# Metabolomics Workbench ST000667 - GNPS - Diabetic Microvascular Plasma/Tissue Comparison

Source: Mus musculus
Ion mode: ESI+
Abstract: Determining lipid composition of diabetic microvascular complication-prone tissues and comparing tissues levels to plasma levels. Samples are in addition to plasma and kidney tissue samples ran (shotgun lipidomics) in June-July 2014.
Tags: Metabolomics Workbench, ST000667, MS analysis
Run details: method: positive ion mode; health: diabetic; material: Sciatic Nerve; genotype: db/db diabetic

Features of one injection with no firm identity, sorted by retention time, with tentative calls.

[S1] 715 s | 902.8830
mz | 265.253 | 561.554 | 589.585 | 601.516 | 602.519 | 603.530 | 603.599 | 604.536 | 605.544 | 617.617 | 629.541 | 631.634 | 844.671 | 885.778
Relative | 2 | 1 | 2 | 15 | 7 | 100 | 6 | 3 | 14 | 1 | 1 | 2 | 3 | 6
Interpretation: Best ion formula, uncertain: C59H116NO4+. This ion alone may not settle the call.

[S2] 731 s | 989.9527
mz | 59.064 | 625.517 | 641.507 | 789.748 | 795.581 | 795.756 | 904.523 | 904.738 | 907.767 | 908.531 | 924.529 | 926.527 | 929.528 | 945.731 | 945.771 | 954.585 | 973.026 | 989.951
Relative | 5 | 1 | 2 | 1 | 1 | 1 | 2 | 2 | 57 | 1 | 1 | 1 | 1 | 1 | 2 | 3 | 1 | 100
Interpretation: Best ion formula, uncertain: C63H125N2O5+. This ion alone may not settle the call.

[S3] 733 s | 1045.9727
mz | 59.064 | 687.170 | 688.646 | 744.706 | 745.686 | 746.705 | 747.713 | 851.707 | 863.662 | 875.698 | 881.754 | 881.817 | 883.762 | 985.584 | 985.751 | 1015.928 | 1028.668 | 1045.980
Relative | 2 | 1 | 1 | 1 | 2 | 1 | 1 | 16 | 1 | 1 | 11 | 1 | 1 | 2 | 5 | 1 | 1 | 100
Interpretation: Best ion formula, uncertain: C66H129N2O6+. This ion alone may not settle the call.
